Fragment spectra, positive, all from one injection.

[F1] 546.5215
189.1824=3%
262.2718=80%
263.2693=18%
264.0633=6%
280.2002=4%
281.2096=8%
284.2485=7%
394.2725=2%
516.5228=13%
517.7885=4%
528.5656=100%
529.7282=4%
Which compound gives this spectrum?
Ion formula C36H68NO2+; adduct and structure open. This scan alone may not settle the call. Much of the strong signal is not assigned to this ion. RT 56.1 min.

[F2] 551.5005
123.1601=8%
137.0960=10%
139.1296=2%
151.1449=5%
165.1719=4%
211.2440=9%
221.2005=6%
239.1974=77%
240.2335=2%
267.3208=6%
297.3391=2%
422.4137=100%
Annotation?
Ion formula probably C35H67O4+. This scan alone may not settle the call. RT 56.6 min.

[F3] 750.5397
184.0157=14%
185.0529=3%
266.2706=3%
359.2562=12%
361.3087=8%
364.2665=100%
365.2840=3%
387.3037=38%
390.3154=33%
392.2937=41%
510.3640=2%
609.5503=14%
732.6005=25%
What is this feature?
Ion formula probably C43H77NO7P+. Likely class: Glycerophospholipids. RT 56.0 min.
Assigned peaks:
- 184.0157: C7H7NO3P+
- 359.2562: C23H35O3+
- 361.3087: C24H41O2+
- 387.3037: C29H39+
- 390.3154: C28H40N+
- 392.2937: C27H38NO+

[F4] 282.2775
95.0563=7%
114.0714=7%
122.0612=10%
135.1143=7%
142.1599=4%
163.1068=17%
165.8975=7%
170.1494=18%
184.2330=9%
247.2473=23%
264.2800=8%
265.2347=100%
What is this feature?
Ion formula probably C18H36NO+. This scan alone may not settle the call. Much of the strong signal is not assigned to this ion. RT 56.3 min.

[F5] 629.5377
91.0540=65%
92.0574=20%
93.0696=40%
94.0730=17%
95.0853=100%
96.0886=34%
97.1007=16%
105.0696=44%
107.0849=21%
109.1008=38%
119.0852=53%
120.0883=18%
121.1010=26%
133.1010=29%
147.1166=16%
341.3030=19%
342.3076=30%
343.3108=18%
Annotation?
Low-mass fragments fit 147.1166 C11H15+, 133.1010 C10H13+, 121.1010 C9H13+, 119.0852 C9H11+, 109.1008 C8H13+, 107.0849 C8H11+, 105.0696 C8H9+, 97.1007 C7H13+, 95.0853 C7H11+, 93.0696 C7H9+, 91.0540 C7H7+. RT 56.3 min.

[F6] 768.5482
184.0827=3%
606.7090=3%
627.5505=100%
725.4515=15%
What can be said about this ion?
Ion formula probably C43H79NO8P+. RT 56.0 min.

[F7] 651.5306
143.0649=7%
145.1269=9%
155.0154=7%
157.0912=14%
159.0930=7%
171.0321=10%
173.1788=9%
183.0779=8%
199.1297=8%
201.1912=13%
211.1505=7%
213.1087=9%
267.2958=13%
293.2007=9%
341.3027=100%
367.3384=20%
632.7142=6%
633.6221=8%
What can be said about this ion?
Ion C43H71O4+, likely [M+H-H2O]+ of C43H72O5; structure open. Likely class: Glycerolipids. This scan alone may not settle the call. RT 56.8 min.
Assigned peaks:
- 341.3027: C21H41O3+

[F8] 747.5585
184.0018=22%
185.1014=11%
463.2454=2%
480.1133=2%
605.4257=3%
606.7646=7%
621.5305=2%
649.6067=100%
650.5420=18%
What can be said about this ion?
Ion formula probably C40H80N2O8P+. This scan alone may not settle the call. Much of the strong signal is not assigned to this ion. RT 56.2 min.

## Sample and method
Organism or sample type: Mus musculus
Instrument: LTQ Orbitrap Velos
Extract: MPLEx chloroform/methanol, lipid phase
Strain: C57BL/6J
Material: brain cortex
Time: 2 days
Treatment: mock (PBS)
Method: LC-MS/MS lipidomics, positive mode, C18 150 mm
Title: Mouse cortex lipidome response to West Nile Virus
Keywords: omics, lipidomics, WNV
